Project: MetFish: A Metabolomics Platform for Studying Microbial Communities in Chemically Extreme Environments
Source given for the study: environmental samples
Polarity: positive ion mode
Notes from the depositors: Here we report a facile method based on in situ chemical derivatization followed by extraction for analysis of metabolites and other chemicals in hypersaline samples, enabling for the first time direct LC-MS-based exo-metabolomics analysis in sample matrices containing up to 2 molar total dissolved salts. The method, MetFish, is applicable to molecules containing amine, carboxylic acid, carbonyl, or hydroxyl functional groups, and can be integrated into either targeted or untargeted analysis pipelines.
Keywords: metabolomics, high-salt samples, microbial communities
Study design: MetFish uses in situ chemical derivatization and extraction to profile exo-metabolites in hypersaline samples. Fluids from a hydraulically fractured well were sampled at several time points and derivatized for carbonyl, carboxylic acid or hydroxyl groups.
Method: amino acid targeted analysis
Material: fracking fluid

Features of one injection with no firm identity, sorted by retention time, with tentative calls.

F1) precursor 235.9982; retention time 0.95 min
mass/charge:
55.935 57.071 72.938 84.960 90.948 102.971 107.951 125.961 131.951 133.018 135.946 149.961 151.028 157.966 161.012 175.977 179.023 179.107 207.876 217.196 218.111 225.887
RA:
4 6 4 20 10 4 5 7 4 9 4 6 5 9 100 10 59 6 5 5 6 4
Probably not a sample metabolite as such: calcium adduct ion, CaC7H9O5Na+. Confidence 0.56.

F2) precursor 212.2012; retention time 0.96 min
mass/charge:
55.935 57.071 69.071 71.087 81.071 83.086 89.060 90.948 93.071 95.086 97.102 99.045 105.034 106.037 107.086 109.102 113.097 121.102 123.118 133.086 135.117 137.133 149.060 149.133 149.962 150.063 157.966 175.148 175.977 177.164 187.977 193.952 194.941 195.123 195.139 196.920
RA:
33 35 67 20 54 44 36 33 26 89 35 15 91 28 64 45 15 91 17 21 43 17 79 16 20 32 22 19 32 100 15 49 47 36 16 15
Ion C13H26NO+, likely [M+NH4]+ of C13H22O; structure open.

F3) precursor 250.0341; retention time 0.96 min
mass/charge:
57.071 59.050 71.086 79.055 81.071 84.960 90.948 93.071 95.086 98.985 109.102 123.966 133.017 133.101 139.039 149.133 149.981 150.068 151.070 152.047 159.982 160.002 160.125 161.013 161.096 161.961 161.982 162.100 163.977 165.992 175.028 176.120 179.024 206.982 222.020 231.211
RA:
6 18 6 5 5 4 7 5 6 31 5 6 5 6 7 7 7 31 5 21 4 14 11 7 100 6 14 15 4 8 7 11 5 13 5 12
Small ions: 59.050 C3H7O+. No formula scored well. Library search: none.

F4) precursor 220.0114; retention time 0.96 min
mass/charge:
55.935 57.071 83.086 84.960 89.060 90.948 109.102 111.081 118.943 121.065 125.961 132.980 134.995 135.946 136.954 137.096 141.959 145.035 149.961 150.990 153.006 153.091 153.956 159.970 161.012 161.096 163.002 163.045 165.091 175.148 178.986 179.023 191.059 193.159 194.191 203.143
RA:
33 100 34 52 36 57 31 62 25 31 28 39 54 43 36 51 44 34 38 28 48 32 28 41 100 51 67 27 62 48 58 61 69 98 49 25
No formula scored well. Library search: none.

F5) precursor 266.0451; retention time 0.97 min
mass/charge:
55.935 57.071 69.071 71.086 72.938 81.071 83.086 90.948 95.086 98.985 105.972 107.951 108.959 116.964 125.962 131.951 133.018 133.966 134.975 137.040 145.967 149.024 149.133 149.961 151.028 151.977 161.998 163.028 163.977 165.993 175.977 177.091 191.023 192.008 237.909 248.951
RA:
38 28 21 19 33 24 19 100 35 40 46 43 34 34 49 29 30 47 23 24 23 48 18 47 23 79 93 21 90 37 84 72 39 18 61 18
Reads as inorganic or metal-containing ion. Confidence 0.80.

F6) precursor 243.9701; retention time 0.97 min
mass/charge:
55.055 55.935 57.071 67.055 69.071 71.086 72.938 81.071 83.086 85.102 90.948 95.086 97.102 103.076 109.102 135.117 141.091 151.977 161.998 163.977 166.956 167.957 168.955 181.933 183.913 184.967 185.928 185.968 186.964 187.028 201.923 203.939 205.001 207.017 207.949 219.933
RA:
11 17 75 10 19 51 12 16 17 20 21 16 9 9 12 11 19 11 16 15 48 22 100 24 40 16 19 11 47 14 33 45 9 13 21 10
Precursor loses 2 H2O to 207.949, C3H6 to 201.923. No formula scored well. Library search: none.

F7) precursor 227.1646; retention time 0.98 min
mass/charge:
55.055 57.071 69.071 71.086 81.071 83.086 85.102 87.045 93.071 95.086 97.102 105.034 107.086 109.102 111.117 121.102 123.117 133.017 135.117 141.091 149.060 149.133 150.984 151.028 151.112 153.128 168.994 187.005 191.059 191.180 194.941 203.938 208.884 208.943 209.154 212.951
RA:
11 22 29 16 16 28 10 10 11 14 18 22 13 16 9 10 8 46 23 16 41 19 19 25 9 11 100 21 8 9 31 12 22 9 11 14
Ion C13H23O3+, likely [M+H]+ of C13H22O3; structure open.

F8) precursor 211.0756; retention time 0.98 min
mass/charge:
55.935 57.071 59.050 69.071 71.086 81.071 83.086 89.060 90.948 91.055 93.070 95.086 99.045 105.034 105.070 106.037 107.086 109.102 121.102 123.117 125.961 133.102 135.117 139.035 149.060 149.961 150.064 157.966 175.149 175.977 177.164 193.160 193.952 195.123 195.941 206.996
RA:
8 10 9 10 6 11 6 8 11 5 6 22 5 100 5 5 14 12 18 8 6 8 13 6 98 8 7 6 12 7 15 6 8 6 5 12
Ion C14H11O2+, likely [M+H]+ of C14H10O2; structure open.

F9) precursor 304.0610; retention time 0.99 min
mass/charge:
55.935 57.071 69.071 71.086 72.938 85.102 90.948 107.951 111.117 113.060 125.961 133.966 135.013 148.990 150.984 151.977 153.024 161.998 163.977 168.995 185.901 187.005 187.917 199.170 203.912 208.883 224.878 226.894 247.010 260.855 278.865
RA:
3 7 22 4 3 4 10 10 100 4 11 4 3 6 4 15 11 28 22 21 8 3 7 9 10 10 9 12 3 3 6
Small ions: 69.071 C5H9+, 57.071 C4H9+. No formula scored well. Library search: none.

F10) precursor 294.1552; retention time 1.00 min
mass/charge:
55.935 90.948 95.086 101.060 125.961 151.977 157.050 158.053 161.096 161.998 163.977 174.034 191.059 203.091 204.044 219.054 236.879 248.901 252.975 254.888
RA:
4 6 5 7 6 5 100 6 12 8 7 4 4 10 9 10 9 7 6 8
[M+NH4]+ of C12H20O7; best candidate, uncertain: Triethyl citrate, CCOC(=O)CC(O)(CC(=O)OCC)C(=O)OCC. Class: Carboxylic acids and derivatives. Confidence 0.59.
Structure candidates for C12H20O7 [M+NH4]+, most likely first: Triethyl citrate, CCOC(=O)CC(O)(CC(=O)OCC)C(=O)OCC 0.59; triethyl 1-hydroxypropane-1,2,3-tricarboxylate, CCOC(=O)CC(C(=O)OCC)C(O)C(=O)OCC 0.05; something else 0.36
Peak formulas, by exact mass: 161.096 C11H13O+; 157.050 C7H9O4+; 101.060 C5H9O2+; 95.086 C7H11+

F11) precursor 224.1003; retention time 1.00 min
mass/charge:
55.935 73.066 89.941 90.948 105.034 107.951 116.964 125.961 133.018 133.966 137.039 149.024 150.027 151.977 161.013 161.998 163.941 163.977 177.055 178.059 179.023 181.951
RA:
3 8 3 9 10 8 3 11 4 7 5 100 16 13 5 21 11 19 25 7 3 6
[M+H]+ of C12H14O4, probably Diethyl phthalate, CCOC(=O)c1ccccc1C(=O)OCC. The selected precursor is its M+1 isotope peak. Confidence 0.79.

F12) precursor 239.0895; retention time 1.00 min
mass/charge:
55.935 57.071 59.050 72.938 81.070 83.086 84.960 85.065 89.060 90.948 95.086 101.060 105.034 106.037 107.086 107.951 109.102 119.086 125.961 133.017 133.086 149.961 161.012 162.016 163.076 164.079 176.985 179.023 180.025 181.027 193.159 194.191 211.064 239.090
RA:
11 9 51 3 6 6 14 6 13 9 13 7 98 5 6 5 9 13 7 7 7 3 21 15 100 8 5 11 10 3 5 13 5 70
Ion formula probably C10H16NaO5+. This ion alone may not settle the call. Confidence 0.82.
Peak formulas, by exact mass: 239.090 C10H16NaO5+ (precursor); 163.076 C10H11O2+; 133.086 C6H13O3+; 119.086 C9H11+; 109.102 C8H13+; 107.086 C8H11+; 105.034 C7H5O+; 101.060 C5H9O2+; 95.086 C7H11+; 89.060 C4H9O2+; 85.065 C5H9O+; 83.086 C6H11+; 81.070 C6H9+; 59.050 C3H7O+; 57.071 C4H9+

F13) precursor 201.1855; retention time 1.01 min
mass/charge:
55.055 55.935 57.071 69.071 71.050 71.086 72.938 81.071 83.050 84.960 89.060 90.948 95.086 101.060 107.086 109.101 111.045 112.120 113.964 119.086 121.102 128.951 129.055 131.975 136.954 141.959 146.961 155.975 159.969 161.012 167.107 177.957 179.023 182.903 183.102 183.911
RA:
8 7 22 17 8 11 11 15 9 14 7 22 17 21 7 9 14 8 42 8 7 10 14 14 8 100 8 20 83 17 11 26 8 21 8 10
Ion C12H25O2+, likely [M+H]+ of C12H24O2; structure open. Some main peaks are unassigned, so the spectrum may be mixed.

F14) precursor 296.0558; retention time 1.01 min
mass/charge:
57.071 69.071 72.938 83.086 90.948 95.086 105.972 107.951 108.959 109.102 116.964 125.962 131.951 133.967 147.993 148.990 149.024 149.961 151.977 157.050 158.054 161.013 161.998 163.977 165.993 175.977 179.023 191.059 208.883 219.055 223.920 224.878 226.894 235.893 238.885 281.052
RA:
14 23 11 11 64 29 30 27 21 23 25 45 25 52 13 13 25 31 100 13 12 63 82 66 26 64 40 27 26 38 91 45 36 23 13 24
Probably not a sample metabolite as such: iron adduct ion, FeC8H17N4O3Na+. Confidence 0.67.

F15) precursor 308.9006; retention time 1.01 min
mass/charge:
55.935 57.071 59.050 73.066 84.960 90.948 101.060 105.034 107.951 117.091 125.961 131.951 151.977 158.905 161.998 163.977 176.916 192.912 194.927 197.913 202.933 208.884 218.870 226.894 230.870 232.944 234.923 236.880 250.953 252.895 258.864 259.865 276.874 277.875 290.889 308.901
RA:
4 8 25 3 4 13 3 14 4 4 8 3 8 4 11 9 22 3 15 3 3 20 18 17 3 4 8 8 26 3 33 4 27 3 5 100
Reads as inorganic or metal-containing ion. Confidence 0.80.

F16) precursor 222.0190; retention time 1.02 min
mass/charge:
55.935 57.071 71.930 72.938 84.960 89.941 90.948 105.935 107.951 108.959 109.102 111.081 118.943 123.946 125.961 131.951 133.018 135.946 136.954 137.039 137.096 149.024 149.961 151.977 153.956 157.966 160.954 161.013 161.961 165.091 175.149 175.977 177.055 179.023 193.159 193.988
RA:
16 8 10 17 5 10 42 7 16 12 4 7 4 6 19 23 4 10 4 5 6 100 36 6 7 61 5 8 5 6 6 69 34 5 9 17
Probably not a sample metabolite as such: iron adduct ion, FeC6H14O5+. Confidence 0.92.
